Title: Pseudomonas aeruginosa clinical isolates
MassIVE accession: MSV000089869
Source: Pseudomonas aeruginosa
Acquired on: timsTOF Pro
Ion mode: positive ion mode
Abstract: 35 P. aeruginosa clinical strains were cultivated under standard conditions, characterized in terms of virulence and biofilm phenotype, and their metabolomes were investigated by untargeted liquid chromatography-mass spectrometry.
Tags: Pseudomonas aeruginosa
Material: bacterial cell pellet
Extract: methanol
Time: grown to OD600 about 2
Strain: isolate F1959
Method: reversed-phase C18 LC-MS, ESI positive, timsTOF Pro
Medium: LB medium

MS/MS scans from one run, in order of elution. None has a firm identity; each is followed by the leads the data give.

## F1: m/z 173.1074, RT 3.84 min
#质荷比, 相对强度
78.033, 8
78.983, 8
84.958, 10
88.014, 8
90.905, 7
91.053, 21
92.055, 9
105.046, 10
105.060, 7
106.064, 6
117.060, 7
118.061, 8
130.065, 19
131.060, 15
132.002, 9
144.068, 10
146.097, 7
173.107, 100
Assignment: Tentative composition C11H13N2+.

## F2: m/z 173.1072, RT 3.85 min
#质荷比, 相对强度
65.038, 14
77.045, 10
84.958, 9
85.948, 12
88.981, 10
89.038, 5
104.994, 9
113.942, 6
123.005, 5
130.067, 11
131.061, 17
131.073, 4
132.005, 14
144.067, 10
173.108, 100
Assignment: Tentative composition C11H13N2+.

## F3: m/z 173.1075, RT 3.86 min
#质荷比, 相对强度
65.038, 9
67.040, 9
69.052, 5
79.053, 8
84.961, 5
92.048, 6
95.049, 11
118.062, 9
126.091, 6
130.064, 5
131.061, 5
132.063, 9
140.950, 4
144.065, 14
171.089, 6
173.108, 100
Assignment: Tentative composition C11H13N2+.

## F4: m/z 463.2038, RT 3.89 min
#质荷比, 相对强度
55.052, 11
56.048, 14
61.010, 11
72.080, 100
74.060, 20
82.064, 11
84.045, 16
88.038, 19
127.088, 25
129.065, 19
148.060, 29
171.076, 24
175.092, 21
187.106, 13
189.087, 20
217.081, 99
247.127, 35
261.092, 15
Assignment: Tentative composition C18H31N4O10+. A better scan would help confirm this.

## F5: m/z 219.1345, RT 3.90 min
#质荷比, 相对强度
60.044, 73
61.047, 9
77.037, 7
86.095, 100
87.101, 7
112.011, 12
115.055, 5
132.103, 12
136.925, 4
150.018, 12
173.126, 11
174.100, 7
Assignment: Ion formula C9H19N2O4+; adduct and structure open.

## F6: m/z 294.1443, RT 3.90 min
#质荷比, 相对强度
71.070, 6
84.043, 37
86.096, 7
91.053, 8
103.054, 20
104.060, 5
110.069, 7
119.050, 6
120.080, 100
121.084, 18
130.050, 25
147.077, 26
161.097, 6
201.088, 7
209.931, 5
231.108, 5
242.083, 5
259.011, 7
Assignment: [M+H]+ of C14H19N3O4; probably Phe-Gln, NC(=O)CCC(NC(=O)C(N)Cc1ccccc1)C(=O)O or a near isomer.
Assigned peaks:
86.096 = C5H12N+
103.054 = C8H7+ (C6H13N3O4 lost)
119.050 = C8H7O+ (C6H13N3O3 lost)
120.080 = C8H10N+ (C6H10N2O4 lost)
130.050 = C5H8NO3+ (C9H12N2O lost)
147.077 = C5H11N2O3+ (C9H9NO lost)
161.097 = C11H13O+ (C3H7N3O3 lost)
201.088 = C8H13N2O4+ (C6H7N lost)
Structure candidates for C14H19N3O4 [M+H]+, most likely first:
Phe-Gln, NC(=O)CCC(NC(=O)C(N)Cc1ccccc1)C(=O)O, p=70%
none of these, p=30%

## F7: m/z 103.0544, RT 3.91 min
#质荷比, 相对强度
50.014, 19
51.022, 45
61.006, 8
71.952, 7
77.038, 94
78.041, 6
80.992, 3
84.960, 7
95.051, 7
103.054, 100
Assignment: Ion formula C8H7+; adduct and structure open. A better scan would help confirm this.
Assigned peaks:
50.014 = C4H2+•
51.022 = C4H3+ (C4H4 lost)
77.038 = C6H5+ (C2H2 lost)
103.054 = C8H7+ (precursor)

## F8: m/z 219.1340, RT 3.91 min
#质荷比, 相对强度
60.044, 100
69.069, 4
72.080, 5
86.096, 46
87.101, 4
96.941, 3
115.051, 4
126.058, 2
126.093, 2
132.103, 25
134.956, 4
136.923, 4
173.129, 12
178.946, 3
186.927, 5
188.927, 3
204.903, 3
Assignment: Likely formula C9H18N2O4 ([M+H]+, ion C9H19N2O4+). A better scan would help confirm this.
Assigned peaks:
60.044 = C2H6NO+ (C7H13NO3 lost)
69.069 = C5H9+ (C4H10N2O4 lost)
72.080 = C4H10N+ (C5H9NO4 lost)
86.096 = C5H12N+ (C4H7NO4 lost)
132.103 = C6H14NO2+ (C3H5NO2 lost)
173.129 = C8H17N2O2+ (CH2O2 lost)
Structure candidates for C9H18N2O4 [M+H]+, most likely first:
Serylleucine, CC(C)CC(NC(=O)C(N)CO)C(=O)O, p=31%
CC(C)CC(NC(=O)C(O)CN)C(=O)O, p=8%
none of these, p=61%

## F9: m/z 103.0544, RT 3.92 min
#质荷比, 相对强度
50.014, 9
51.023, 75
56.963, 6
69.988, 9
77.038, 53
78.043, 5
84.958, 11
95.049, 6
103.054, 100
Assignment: Ion formula C8H7+; adduct and structure open. A better scan would help confirm this.
Assigned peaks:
50.014 = C4H2+•
51.023 = C4H3+ (C4H4 lost)
103.054 = C8H7+ (precursor)

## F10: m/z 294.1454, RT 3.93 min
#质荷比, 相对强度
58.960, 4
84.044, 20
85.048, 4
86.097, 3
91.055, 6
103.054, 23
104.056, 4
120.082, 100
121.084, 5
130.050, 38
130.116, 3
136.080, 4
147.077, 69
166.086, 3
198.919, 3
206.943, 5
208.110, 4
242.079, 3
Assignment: [M+H]+ of C14H19N3O4; probably Phe-Gln, NC(=O)CCC(NC(=O)C(N)Cc1ccccc1)C(=O)O or a near isomer. Class: Carboxylic acids and derivatives.
Assigned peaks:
84.044 = C4H6NO+
91.055 = C7H7+
103.054 = C8H7+ (C6H13N3O4 lost)
120.082 = C8H10N+ (C6H10N2O4 lost)
130.050 = C5H8NO3+ (C9H12N2O lost)
147.077 = C5H11N2O3+ (C9H9NO lost)
Structure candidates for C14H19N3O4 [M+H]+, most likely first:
Phe-Gln, NC(=O)CCC(NC(=O)C(N)Cc1ccccc1)C(=O)O, p=71%
none of these, p=29%

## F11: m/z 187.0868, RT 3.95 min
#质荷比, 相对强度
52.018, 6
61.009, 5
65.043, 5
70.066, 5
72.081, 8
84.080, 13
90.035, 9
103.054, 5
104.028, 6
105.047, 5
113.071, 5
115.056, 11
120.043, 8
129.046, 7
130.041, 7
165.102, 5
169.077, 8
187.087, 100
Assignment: Ion formula C11H11N2O+; adduct and structure open. A better scan would help confirm this.

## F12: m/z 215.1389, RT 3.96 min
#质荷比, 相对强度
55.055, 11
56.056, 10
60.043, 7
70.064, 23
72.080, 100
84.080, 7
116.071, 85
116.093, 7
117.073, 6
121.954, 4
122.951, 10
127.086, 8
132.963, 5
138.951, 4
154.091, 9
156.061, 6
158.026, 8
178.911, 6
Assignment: Likely formula C10H18N2O3 ([M+H]+, ion C10H19N2O3+). A better scan would help confirm this.
Assigned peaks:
55.055 = C4H7+ (C6H12N2O3 lost)
70.064 = C4H8N+ (C6H11NO3 lost)
72.080 = C4H10N+ (C6H9NO3 lost)
116.071 = C5H10NO2+ (C5H9NO lost)
127.086 = C6H11N2O+ (C4H8O2 lost)
Structure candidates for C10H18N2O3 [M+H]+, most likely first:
Valylproline, CC(C)C(N)C(=O)N1CCCC1C(=O)O, p=28%
none of these, p=72%

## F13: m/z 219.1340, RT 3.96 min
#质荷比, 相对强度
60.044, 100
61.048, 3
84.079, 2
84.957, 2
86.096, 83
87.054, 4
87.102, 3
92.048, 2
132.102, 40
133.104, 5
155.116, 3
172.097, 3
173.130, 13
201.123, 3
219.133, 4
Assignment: Likely formula C9H18N2O4 ([M+H]+, ion C9H19N2O4+). Class: Carboxylic acids and derivatives. A better scan would help confirm this.
Assigned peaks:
60.044 = C2H6NO+ (C7H13NO3 lost)
86.096 = C5H12N+ (C4H7NO4 lost)
132.102 = C6H14NO2+ (C3H5NO2 lost)
219.133 = C9H19N2O4+ (precursor)
Structure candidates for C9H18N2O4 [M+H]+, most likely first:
Serylleucine, CC(C)CC(NC(=O)C(N)CO)C(=O)O, p=31%
CC(C)CC(NC(=O)C(O)CN)C(=O)O, p=8%
none of these, p=61%

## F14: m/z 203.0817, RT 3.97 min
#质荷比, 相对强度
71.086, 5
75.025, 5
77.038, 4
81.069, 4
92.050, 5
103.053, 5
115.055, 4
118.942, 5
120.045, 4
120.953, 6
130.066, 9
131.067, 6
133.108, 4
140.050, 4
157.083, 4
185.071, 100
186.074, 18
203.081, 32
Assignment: Tentatively Vasicinone, O=c1c2ccccc2nc2n1CCC2O (C11H10N2O2, [M+H]+). A better scan would help confirm this.
Assigned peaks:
77.038 = C6H5+ (C5H6N2O2 lost)
92.050 = C6H6N+ (C5H5NO2 lost)
120.045 = C7H6NO+ (C4H5NO lost)
130.066 = C9H8N+ (C2H3NO2 lost)
185.071 = C11H9N2O+ (H2O lost)
203.081 = C11H11N2O2+ (precursor)
Structure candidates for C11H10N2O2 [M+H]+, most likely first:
Vasicinone, O=c1c2ccccc2nc2n1CCC2O, p=57%
none of these, p=43%

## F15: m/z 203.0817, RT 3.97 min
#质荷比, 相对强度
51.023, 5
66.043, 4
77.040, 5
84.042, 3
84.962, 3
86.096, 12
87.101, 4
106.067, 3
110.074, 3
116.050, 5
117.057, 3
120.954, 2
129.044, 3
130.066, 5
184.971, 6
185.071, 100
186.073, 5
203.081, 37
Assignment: Likely Vasicinone, O=c1c2ccccc2nc2n1CCC2O (C11H10N2O2, [M+H]+). Class: Diazanaphthalenes. A better scan would help confirm this.
Assigned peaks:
51.023 = C4H3+ (C7H8N2O2 lost)
116.050 = C8H6N+ (C3H5NO2 lost)
130.066 = C9H8N+ (C2H3NO2 lost)
185.071 = C11H9N2O+ (H2O lost)
203.081 = C11H11N2O2+ (precursor)
Structure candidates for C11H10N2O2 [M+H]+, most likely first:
Vasicinone, O=c1c2ccccc2nc2n1CCC2O, p=83%
none of these, p=17%

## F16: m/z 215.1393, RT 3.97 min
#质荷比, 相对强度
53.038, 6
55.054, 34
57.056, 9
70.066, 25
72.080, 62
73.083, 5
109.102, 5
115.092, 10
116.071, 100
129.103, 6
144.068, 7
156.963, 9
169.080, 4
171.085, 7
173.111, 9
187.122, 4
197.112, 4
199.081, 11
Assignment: Likely formula C10H18N2O3 ([M+H]+, ion C10H19N2O3+). A better scan would help confirm this.
Assigned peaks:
53.038 = C4H5+ (C6H14N2O3 lost)
55.054 = C4H7+ (C6H12N2O3 lost)
70.066 = C4H8N+ (C6H11NO3 lost)
72.080 = C4H10N+ (C6H9NO3 lost)
109.102 = C8H13+ (C2H6N2O3 lost)
116.071 = C5H10NO2+ (C5H9NO lost)
129.103 = C6H13N2O+ (C4H6O2 lost)
Structure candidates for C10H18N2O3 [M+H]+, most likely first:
Valylproline, CC(C)C(N)C(=O)N1CCCC1C(=O)O, p=28%
none of these, p=72%

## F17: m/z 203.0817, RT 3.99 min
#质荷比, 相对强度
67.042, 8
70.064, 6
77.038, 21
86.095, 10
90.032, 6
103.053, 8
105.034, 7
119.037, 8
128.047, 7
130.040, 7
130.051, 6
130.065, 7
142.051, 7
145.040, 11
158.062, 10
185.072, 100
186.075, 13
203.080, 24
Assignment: Ion formula C11H11N2O2+; adduct and structure open.

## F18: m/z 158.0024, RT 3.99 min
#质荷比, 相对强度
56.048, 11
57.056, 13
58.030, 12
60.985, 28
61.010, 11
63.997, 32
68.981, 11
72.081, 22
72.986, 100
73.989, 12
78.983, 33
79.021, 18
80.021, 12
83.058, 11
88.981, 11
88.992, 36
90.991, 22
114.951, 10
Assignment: Likely inorganic or metal-containing ion. A better scan would help confirm this.

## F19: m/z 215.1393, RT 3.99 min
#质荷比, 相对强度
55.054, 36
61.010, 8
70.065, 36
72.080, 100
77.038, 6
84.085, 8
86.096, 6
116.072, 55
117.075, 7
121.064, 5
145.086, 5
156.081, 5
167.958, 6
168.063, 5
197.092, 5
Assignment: Likely formula C10H18N2O3 ([M+H]+, ion C10H19N2O3+). A better scan would help confirm this.
Assigned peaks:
55.054 = C4H7+ (C6H12N2O3 lost)
70.065 = C4H8N+ (C6H11NO3 lost)
72.080 = C4H10N+ (C6H9NO3 lost)
77.038 = C6H5+ (C4H14N2O3 lost)
86.096 = C5H12N+ (C5H7NO3 lost)
116.072 = C5H10NO2+ (C5H9NO lost)
145.086 = C7H13O3+ (C3H6N2 lost)
Structure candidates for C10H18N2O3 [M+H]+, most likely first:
Valylproline, CC(C)C(N)C(=O)N1CCCC1C(=O)O, p=28%
none of these, p=72%

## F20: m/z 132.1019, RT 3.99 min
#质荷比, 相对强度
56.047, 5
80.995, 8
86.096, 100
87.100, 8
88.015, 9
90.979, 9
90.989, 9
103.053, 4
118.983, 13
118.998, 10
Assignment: Likely formula C6H13NO2 ([M+H]+, ion C6H14NO2+). Class: Carboxylic acids and derivatives. A better scan would help confirm this.
Assigned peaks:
86.096 = C5H12N+ (CH2O2 lost)
Structure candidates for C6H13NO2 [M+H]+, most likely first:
Isoleucine, CCC(C)C(N)C(=O)O, p=16%
Leucine, CC(C)CC(N)C(=O)O, p=4%
none of these, p=80%

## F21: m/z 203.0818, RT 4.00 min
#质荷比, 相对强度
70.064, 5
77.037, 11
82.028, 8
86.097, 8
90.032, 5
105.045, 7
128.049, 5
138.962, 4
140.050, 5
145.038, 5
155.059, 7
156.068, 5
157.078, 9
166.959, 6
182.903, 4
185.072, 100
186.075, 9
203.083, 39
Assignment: Tentatively Vasicinone, O=c1c2ccccc2nc2n1CCC2O (C11H10N2O2, [M+H]+). A better scan would help confirm this.
Assigned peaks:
82.028 = C4H4NO+ (C7H7NO lost)
105.045 = C6H5N2+ (C5H6O2 lost)
128.049 = C9H6N+ (C2H5NO2 lost)
140.050 = C10H6N+ (CH5NO2 lost)
185.072 = C11H9N2O+ (H2O lost)
203.083 = C11H11N2O2+ (precursor)
Structure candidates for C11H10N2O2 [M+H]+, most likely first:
Vasicinone, O=c1c2ccccc2nc2n1CCC2O, p=57%
3-methyl-2,3-dihydro-[1,2]oxazolo[3,2-b]quinazolin-9-one, CC1COn2c1nc1ccccc1c2=O, p=3%
none of these, p=40%

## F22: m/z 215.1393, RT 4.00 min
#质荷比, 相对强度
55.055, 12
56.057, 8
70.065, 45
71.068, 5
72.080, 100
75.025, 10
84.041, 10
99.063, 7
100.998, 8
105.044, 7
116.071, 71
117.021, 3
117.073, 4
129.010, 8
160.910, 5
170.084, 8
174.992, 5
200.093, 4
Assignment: Likely formula C10H18N2O3 ([M+H]+, ion C10H19N2O3+). A better scan would help confirm this.
Assigned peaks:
55.055 = C4H7+ (C6H12N2O3 lost)
70.065 = C4H8N+ (C6H11NO3 lost)
72.080 = C4H10N+ (C6H9NO3 lost)
100.998 = C2HN2O3+ (C8H18 lost)
105.044 = C6H5N2+ (C4H14O3 lost)
116.071 = C5H10NO2+ (C5H9NO lost)
Structure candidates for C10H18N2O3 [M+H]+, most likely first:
Valylproline, CC(C)C(N)C(=O)N1CCCC1C(=O)O, p=28%
none of these, p=72%

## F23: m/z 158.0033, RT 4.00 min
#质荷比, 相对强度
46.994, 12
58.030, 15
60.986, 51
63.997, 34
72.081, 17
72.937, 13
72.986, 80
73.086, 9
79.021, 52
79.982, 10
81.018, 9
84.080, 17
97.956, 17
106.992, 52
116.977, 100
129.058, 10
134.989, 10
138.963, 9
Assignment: Likely inorganic or metal-containing ion. A better scan would help confirm this.

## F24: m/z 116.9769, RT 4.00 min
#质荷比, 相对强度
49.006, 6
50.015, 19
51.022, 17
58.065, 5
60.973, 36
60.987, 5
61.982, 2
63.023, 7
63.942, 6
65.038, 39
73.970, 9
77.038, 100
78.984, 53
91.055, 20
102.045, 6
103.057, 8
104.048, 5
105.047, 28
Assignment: Tentative composition C2H6KOS+. Another ion of the same compound would help confirm this. Some main peaks are unassigned, so the spectrum may be mixed.

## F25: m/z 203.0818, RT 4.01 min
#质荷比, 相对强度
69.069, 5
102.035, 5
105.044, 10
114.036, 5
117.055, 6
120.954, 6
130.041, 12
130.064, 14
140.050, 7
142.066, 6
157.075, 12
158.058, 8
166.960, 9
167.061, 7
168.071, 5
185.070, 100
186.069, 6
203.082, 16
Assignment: Tentatively Vasicinone, O=c1c2ccccc2nc2n1CCC2O (C11H10N2O2, [M+H]+).
Assigned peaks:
102.035 = C7H4N+ (C4H7NO2 lost)
105.044 = C6H5N2+ (C5H6O2 lost)
130.041 = C9H6O+•
130.064 = C9H8N+ (C2H3NO2 lost)
140.050 = C10H6N+ (CH5NO2 lost)
142.066 = C10H8N+ (CH3NO2 lost)
157.075 = C10H9N2+ (CH2O2 lost)
167.061 = C11H7N2+ (2 H2O lost)
185.070 = C11H9N2O+ (H2O lost)
203.082 = C11H11N2O2+ (precursor)
Structure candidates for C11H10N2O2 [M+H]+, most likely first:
Vasicinone, O=c1c2ccccc2nc2n1CCC2O, p=61%
none of these, p=39%
